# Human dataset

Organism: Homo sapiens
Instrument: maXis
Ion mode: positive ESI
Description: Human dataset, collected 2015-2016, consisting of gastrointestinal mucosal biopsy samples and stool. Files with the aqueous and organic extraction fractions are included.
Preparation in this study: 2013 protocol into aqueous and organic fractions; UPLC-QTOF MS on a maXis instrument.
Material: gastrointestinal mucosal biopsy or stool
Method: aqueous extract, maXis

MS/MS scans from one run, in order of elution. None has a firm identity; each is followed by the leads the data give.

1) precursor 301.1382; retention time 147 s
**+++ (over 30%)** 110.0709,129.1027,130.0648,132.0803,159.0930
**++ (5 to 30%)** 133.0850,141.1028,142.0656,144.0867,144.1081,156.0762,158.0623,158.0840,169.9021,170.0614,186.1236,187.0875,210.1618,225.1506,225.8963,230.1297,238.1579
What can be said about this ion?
Low-mass fragments fit 142.0656 C10H8N+, 130.0648 C9H8N+.

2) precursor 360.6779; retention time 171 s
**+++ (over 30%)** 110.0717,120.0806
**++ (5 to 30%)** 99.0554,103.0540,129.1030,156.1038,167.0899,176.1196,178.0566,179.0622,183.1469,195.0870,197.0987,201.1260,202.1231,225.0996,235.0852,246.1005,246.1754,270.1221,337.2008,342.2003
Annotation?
Low-mass fragments fit 129.1030 C6H13N2O+, 120.0806 C8H10N+, 103.0540 C8H7+, 99.0554 C4H7N2O+.

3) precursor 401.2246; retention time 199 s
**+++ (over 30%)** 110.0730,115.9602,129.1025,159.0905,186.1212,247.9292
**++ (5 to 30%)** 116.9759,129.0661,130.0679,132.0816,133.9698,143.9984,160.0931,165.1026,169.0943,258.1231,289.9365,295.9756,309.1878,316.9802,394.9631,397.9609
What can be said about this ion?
Low-mass fragments fit 132.0816 C9H10N+.

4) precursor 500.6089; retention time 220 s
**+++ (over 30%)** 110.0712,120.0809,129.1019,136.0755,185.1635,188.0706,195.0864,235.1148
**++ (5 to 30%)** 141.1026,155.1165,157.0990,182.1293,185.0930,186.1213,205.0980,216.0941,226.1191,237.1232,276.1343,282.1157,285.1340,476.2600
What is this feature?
Low-mass fragments fit 120.0809 C8H10N+.

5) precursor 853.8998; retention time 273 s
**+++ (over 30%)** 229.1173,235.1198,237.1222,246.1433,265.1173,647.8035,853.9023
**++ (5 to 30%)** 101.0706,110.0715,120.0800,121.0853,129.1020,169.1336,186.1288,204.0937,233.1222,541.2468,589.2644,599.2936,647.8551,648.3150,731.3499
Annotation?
Low-mass fragments fit 121.0853 C5H13O3+, 101.0706 C4H9N2O+.

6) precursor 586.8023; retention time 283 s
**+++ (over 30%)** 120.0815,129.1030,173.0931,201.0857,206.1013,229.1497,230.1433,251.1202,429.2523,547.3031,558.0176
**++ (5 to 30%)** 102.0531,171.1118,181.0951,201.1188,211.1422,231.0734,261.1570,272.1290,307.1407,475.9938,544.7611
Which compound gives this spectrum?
Low-mass fragments fit 129.1030 C6H13N2O+, 120.0815 C8H10N+.

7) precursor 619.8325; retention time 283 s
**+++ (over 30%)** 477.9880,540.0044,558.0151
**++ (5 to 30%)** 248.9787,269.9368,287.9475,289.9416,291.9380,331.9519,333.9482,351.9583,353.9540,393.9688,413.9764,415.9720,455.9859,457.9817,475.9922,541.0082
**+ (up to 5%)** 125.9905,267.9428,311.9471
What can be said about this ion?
Reads as inorganic or metal-containing ion. Estimated probability 0.80.

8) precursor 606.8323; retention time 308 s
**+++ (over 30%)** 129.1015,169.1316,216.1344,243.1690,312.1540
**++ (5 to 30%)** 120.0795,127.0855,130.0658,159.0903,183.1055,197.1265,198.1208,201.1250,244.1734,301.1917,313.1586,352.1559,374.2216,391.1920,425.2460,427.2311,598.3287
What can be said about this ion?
Low-mass fragments fit 130.0658 C9H8N+.

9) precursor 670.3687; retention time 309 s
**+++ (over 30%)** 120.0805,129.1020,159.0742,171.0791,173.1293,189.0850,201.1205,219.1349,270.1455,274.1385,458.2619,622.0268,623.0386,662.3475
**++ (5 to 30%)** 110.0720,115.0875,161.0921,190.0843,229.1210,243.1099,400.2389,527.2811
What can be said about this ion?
Low-mass fragments fit 120.0805 C8H10N+, 115.0875 C5H11N2O+.

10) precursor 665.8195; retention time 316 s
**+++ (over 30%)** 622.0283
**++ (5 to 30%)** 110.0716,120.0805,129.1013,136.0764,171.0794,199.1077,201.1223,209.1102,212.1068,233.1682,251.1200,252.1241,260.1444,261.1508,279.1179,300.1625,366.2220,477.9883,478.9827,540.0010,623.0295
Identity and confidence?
Low-mass fragments fit 136.0764 C8H10NO+, 120.0805 C8H10N+.

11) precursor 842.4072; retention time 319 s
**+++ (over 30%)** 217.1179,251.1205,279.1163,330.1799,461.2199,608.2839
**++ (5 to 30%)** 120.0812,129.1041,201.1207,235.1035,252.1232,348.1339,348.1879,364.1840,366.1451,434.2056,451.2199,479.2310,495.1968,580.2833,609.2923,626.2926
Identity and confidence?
Low-mass fragments fit 120.0812 C8H10N+.

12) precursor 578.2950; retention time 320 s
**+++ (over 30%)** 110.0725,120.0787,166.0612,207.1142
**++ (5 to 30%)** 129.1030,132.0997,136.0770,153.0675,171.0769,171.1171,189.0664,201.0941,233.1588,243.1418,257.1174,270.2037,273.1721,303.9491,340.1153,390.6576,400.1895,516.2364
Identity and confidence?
Low-mass fragments fit 171.1171 C13H15+, 129.1030 C6H13N2O+.

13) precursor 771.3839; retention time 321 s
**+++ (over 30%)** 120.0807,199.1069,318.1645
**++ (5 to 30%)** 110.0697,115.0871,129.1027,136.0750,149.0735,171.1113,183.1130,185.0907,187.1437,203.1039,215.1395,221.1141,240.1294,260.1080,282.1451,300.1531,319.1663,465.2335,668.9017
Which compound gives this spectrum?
Low-mass fragments fit 120.0807 C8H10N+, 115.0871 C5H11N2O+.

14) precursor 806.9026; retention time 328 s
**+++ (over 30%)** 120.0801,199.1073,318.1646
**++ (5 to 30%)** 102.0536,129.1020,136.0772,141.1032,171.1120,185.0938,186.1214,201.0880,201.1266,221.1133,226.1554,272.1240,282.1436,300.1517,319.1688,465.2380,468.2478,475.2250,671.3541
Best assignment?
Low-mass fragments fit 141.1032 C7H13N2O+, 102.0536 C4H8NO2+.

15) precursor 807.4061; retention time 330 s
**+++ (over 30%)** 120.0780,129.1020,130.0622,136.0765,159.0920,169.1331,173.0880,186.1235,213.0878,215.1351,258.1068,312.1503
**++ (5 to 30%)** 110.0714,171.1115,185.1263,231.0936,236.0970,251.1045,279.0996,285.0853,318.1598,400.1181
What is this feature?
Low-mass fragments fit 136.0765 C8H10NO+.

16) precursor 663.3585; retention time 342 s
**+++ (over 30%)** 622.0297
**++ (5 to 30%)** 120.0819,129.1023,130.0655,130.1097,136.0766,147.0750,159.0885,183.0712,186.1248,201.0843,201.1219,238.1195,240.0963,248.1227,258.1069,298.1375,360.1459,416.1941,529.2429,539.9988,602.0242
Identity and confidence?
Low-mass fragments fit 147.0750 C5H11N2O3+, 136.0766 C8H10NO+, 130.0655 C9H8N+.

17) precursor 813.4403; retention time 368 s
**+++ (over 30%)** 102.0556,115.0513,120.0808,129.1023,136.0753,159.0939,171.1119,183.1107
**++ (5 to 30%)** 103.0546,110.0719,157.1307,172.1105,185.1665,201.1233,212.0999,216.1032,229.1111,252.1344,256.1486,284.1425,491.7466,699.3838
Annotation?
Low-mass fragments fit 120.0808 C8H10N+, 103.0546 C8H7+, 102.0556 C4H8NO2+.

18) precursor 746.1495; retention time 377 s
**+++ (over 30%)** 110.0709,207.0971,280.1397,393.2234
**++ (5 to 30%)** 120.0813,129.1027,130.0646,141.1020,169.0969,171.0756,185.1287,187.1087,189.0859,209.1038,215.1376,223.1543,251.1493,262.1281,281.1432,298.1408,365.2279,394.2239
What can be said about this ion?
Low-mass fragments fit 120.0813 C8H10N+.

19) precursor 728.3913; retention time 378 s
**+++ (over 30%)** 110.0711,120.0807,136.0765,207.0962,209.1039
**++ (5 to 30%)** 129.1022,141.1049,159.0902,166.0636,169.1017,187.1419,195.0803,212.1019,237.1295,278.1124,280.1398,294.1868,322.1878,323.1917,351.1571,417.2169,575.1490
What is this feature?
Low-mass fragments fit 169.1017 C13H13+, 136.0765 C8H10NO+, 120.0807 C8H10N+.

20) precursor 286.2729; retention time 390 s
**+++ (over 30%)** 186.2223 [C12H28N+],286.2723 [C17H36NO2+ (precursor)]
**++ (5 to 30%)** 101.0608 [C5H9O2+],146.1171 [C7H16NO2+],175.0213,187.2219
**+ (up to 5%)** 95.0861 [C7H11+],120.9718,121.0971,128.1073 [C7H14NO+],131.0032,131.0214,144.1048,176.8907,178.0055,188.0649,195.8667,204.9354,230.1469,250.2060,253.2905,267.1672
What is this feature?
Tentative composition C17H36NO2+. Estimated probability 0.84.

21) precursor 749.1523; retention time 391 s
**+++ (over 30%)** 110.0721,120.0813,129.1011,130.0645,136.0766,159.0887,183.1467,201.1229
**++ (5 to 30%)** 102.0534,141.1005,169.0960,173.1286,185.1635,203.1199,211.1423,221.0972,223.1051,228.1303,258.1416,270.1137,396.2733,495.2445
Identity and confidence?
Low-mass fragments fit 136.0766 C8H10NO+, 120.0813 C8H10N+, 102.0534 C4H8NO2+.

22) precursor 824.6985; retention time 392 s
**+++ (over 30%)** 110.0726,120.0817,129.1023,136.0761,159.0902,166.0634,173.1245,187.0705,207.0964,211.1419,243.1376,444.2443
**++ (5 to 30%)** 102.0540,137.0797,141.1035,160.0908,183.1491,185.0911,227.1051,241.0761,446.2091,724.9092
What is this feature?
Low-mass fragments fit 120.0817 C8H10N+, 102.0540 C4H8NO2+.
